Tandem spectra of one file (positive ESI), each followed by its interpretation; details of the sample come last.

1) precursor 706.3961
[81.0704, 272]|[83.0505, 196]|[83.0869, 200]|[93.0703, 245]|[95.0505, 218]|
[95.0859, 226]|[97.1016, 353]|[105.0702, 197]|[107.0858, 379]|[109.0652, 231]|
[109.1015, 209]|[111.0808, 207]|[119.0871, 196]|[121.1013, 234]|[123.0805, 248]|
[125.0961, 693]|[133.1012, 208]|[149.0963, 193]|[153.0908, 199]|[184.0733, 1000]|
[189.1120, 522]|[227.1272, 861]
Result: Fragments with one fitting formula: 133.1012 C10H13+, 111.0808 C7H11O+, 109.1015 C8H13+, 109.0652 C7H9O+, 107.0858 C8H11+, 105.0702 C8H9+, 97.1016 C7H13+, 95.0859 C7H11+, 93.0703 C7H9+, 81.0704 C6H9+. Candidate ion formulas, none certain: C41H56NO9+, score 0.10. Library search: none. RT 4.6 min.

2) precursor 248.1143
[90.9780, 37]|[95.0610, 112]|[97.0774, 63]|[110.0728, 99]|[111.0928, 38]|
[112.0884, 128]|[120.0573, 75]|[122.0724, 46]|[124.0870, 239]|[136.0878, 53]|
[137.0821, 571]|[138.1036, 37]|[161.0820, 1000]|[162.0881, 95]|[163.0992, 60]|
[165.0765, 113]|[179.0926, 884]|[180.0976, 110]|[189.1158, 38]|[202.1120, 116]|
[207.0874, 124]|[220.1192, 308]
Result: Tentative composition C11H14N5O2+. RT 7.6 min.
Peak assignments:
- 95.0610 C5H7N2+
- 124.0870 C6H10N3+
- 136.0878 C7H10N3+
- 137.0821 C6H9N4+
- 161.0820 C8H9N4+ (loss of C3H5NO2)
- 165.0765 C7H9N4O+ (loss of C4H5NO)
- 179.0926 C8H11N4O+ (loss of C3H3NO)
- 207.0874 C9H11N4O2+ (loss of C2H3N)
- 220.1192 C10H14N5O+ (loss of CO)

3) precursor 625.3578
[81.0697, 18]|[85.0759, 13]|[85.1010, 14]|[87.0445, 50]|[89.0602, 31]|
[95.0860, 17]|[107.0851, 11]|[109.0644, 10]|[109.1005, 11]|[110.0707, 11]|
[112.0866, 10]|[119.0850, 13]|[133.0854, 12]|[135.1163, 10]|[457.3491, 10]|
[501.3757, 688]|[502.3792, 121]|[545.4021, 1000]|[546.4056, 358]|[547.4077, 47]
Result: Tentatively CCCCCCCCCCCCCCOCCOCCOCCOCCOCCOCCOCCOS(=O)(=O)O or a related isomer (C28H58O11S, [M+Na]+). RT 6.1 min.
Ranked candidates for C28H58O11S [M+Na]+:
- 0.68 CCCCCCCCCCCCCCOCCOCCOCCOCCOCCOCCOCCOS(=O)(=O)O
- 0.32 none of these
Peak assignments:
- 87.0445 C4H7O2+
- 501.3757 C26H54NaO7+
- 545.4021 C28H58NaO8+ (loss of SO3)

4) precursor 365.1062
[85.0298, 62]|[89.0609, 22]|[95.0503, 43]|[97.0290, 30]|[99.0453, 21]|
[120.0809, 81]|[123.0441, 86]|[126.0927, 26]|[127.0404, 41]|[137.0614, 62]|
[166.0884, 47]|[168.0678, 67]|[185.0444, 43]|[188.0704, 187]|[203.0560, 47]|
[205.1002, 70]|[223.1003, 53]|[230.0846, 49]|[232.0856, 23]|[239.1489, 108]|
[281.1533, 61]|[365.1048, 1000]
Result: Precursor loses C6H12O6 to 185.0444. Fragments with one fitting formula: 123.0441 C7H7O2+, 120.0809 C8H10N+, 97.0290 C5H5O2+. Possible markers: 120.0809 (phenylalanine immonium). No formula scored well. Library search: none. RT 0.6 min.

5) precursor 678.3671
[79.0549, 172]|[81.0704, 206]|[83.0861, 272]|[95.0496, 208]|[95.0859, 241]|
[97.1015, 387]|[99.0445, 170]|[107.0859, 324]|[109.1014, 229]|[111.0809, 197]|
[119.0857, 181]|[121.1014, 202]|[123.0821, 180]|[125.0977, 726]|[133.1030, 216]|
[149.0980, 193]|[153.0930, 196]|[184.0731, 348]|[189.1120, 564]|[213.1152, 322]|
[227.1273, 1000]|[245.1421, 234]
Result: Fragments with one fitting formula: 119.0857 C9H11+, 111.0809 C7H11O+, 109.1014 C8H13+, 107.0859 C8H11+, 99.0445 C5H7O2+, 97.1015 C7H13+, 95.0859 C7H11+, 95.0496 C6H7O+, 83.0861 C6H11+, 81.0704 C6H9+, 79.0549 C6H7+. No formula scored well. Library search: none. RT 4.6 min.

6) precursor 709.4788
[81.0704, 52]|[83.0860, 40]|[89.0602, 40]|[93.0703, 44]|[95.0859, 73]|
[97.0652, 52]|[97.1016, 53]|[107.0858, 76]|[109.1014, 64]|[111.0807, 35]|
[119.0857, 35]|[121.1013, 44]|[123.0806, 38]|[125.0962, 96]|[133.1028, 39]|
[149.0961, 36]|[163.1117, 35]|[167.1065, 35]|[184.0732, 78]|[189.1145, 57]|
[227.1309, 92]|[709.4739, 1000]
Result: Fragments with one fitting formula: 163.1117 C11H15O+, 119.0857 C9H11+, 111.0807 C7H11O+, 109.1014 C8H13+, 107.0858 C8H11+, 97.1016 C7H13+, 97.0652 C6H9O+, 95.0859 C7H11+, 93.0703 C7H9+, 89.0602 C4H9O2+, 83.0860 C6H11+, 81.0704 C6H9+. Possible markers: 89.0602 (polyethylene glycol unit). No formula scored well. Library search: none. RT 5.2 min.

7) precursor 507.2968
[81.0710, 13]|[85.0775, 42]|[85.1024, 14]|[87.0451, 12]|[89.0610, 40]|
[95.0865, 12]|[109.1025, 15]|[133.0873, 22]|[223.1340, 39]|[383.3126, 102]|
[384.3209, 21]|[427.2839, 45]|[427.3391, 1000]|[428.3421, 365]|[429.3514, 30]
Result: Tentatively CCCCCCCCCCCCCCCOCCOCCOCCOCCOS(=O)(=O)O or a related isomer (C23H48O8S, [M+Na]+). RT 6.3 min.
Ranked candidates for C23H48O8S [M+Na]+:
- 0.69 CCCCCCCCCCCCCCCOCCOCCOCCOCCOS(=O)(=O)O
- 0.31 none of these
Peak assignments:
- 383.3126 C21H44NaO4+
- 427.2839 C22H44NaO4S+ (loss of CH4O4)
- 427.3391 C23H48NaO5+ (loss of SO3)

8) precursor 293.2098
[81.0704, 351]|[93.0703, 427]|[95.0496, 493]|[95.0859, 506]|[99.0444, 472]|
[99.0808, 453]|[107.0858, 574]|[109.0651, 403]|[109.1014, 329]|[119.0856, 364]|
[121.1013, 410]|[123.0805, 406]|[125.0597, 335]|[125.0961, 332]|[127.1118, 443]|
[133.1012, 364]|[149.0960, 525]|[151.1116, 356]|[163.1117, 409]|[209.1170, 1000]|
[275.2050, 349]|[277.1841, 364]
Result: Fragments with one fitting formula: 163.1117 C11H15O+, 151.1116 C10H15O+, 133.1012 C10H13+, 127.1118 C8H15O+, 125.0597 C7H9O2+, 119.0856 C9H11+, 109.1014 C8H13+, 109.0651 C7H9O+, 107.0858 C8H11+, 99.0808 C6H11O+, 99.0444 C5H7O2+, 95.0859 C7H11+, 95.0496 C6H7O+, 93.0703 C7H9+, 81.0704 C6H9+. Candidate ion formulas, none certain: C18H29O3+, score 0.38. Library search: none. RT 4.1 min.

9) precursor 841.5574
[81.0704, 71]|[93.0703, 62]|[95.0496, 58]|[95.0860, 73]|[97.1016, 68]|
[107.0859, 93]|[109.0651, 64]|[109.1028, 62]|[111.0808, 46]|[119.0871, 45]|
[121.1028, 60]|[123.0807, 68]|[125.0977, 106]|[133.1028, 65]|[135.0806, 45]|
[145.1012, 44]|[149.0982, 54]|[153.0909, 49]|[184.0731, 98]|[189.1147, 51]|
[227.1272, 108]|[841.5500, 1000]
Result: Fragments with one fitting formula: 145.1012 C11H13+, 111.0808 C7H11O+, 109.0651 C7H9O+, 107.0859 C8H11+, 97.1016 C7H13+, 95.0860 C7H11+, 95.0496 C6H7O+, 93.0703 C7H9+, 81.0704 C6H9+. No formula scored well. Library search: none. RT 5.2 min.

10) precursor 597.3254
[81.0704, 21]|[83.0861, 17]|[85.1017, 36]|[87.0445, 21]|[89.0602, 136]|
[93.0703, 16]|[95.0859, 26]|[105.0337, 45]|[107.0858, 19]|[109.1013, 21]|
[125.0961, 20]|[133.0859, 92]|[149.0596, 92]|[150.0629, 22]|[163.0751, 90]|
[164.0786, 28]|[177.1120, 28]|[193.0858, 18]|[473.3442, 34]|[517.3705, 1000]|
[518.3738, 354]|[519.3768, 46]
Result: Precursor loses SO3 to 517.3705. Fragments with one fitting formula: 133.0859 C6H13O3+, 89.0602 C4H9O2+. No formula scored well. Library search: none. RT 5.4 min.

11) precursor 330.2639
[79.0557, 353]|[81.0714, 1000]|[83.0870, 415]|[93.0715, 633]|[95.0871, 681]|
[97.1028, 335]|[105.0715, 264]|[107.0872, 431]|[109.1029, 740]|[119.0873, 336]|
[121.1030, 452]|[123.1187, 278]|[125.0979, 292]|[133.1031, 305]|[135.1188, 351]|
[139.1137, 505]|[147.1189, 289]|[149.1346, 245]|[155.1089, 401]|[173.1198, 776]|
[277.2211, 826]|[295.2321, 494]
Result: Composition C18H36NO4+; not identified further. A better scan would help confirm this. Much of the strong signal is not assigned to this ion. RT 4.9 min.

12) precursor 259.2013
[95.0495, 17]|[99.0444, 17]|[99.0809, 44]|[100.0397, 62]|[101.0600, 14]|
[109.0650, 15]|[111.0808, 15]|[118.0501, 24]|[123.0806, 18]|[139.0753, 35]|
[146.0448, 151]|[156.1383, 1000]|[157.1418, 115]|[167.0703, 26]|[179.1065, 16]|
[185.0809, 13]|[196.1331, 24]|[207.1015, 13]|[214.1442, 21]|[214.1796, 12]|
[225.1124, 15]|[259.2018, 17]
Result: Tentative composition C13H27N2O3+. RT 1.8 min.
Ranked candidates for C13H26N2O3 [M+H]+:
- 0.44 2-[3-(hexanoylamino)propyl-dimethylazaniumyl]acetate, CCCCCC(=O)NCCC[N+](C)(C)CC(=O)[O-]
- 0.56 none of these
Peak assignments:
- 99.0809 C6H11O+
- 100.0397 C4H6NO2+
- 156.1383 C9H18NO+
- 259.2018 C13H27N2O3+ precursor

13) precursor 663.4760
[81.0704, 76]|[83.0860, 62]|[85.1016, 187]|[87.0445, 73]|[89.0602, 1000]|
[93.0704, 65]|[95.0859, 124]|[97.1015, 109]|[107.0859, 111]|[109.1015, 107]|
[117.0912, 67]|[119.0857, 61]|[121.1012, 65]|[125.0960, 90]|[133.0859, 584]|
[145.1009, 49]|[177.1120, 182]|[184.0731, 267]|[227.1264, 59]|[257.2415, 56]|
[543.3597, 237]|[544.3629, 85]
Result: Fragments with one fitting formula: 133.0859 C6H13O3+, 119.0857 C9H11+, 117.0912 C6H13O2+, 109.1015 C8H13+, 107.0859 C8H11+, 97.1015 C7H13+, 95.0859 C7H11+, 93.0704 C7H9+, 89.0602 C4H9O2+, 87.0445 C4H7O2+, 85.1016 C6H13+, 83.0860 C6H11+, 81.0704 C6H9+. Possible markers: 133.0859 (polyethylene glycol unit), 89.0602 (polyethylene glycol unit). No formula scored well. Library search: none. RT 5.5 min.

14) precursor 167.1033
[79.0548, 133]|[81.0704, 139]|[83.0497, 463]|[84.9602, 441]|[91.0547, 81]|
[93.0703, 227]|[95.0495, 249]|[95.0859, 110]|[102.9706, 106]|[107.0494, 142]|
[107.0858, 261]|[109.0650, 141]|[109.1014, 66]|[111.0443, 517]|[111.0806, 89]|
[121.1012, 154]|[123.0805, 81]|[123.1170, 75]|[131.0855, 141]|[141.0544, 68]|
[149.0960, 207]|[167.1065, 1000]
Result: No formula scored well. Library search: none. RT 4.7 min.

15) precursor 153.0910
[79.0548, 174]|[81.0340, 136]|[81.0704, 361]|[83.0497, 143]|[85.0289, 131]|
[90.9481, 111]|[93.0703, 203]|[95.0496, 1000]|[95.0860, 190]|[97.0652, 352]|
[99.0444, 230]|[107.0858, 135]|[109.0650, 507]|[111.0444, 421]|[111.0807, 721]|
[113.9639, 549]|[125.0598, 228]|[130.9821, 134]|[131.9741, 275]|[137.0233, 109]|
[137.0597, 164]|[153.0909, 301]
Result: Ion C9H13O2+, likely [M+H]+ of C9H12O2; structure open. RT 0.8 min.
Peak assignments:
- 79.0548 C6H7+ (loss of C3H6O2)
- 81.0340 C5H5O+ (loss of C4H8O)
- 81.0704 C6H9+ (loss of C3H4O2)
- 83.0497 C5H7O+ (loss of C4H6O)
- 85.0289 C4H5O2+ (loss of C5H8)
- 93.0703 C7H9+ (loss of C2H4O2)
- 95.0496 C6H7O+ (loss of C3H6O)
- 95.0860 C7H11+ (loss of C2H2O2)
- 97.0652 C6H9O+ (loss of C3H4O)
- 99.0444 C5H7O2+ (loss of C4H6)
- 107.0858 C8H11+ (loss of CH2O2)
- 109.0650 C7H9O+ (loss of C2H4O)
- 111.0444 C6H7O2+ (loss of C3H6)
- 111.0807 C7H11O+ (loss of C2H2O)
- 125.0598 C7H9O2+ (loss of C2H4)
- 137.0597 C8H9O2+ (loss of CH4)
- 153.0909 C9H13O2+ precursor

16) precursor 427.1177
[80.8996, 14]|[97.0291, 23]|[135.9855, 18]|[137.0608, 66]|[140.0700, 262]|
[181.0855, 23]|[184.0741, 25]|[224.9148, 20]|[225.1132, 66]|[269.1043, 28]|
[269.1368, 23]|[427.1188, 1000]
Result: Fragments with one fitting formula: 97.0291 C5H5O2+. No formula scored well. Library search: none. RT 1.2 min.

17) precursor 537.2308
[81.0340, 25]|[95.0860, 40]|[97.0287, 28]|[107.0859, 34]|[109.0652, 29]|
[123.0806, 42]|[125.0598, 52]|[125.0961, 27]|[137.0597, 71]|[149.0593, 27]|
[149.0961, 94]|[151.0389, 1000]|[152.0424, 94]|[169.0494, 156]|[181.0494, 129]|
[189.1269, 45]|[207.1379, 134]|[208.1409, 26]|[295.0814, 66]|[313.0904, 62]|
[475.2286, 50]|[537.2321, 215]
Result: Ion C27H37O11+, likely [M+H]+ of C27H36O11; structure open. Class: Tannins. RT 3.0 min.
Peak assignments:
- 125.0598 C7H9O2+
- 137.0597 C8H9O2+
- 151.0389 C8H7O3+
- 169.0494 C8H9O4+
- 181.0494 C9H9O4+
- 189.1269 C13H17O+
- 207.1379 C13H19O2+
- 295.0814 C14H15O7+
- 537.2321 C27H37O11+ precursor

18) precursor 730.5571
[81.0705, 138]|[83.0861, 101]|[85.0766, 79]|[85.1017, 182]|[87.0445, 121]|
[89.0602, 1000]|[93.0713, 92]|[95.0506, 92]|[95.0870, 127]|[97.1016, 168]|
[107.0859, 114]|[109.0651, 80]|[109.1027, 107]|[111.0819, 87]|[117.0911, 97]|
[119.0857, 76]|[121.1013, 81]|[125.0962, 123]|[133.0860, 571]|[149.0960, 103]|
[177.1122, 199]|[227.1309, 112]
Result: Fragments with one fitting formula: 133.0860 C6H13O3+, 119.0857 C9H11+, 117.0911 C6H13O2+, 109.0651 C7H9O+, 107.0859 C8H11+, 97.1016 C7H13+, 89.0602 C4H9O2+, 87.0445 C4H7O2+, 85.1017 C6H13+, 85.0766 C4H9N2+, 83.0861 C6H11+, 81.0705 C6H9+. Possible markers: 133.0860 (polyethylene glycol unit), 89.0602 (polyethylene glycol unit). No formula scored well. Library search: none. RT 5.9 min.

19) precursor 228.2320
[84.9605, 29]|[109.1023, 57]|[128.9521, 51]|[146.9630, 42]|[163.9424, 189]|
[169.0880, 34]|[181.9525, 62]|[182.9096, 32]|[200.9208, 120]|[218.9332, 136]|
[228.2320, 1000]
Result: Reads as inorganic or metal-containing ion. RT 9.0 min.

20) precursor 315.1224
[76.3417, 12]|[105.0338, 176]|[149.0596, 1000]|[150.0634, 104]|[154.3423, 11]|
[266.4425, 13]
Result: [M+H]+ of C18H18O5; best candidate, uncertain: Diethylene glycol dibenzoate, O=C(OCCOCCOC(=O)c1ccccc1)c1ccccc1. RT 9.0 min.
Ranked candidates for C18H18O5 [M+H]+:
- 0.57 Diethylene glycol dibenzoate, O=C(OCCOCCOC(=O)c1ccccc1)c1ccccc1
- 0.43 none of these
Peak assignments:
- 105.0338 C7H5O+
- 149.0596 C9H9O2+

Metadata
Source given for the study: drinking fountain
Mass spectrometer: Q Exactive
Preparation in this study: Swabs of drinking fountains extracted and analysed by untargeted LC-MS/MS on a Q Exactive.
Material: drinking fountain swab
Setting: public drinking fountain
Project: Wide MS Course Human Habitat Group 5
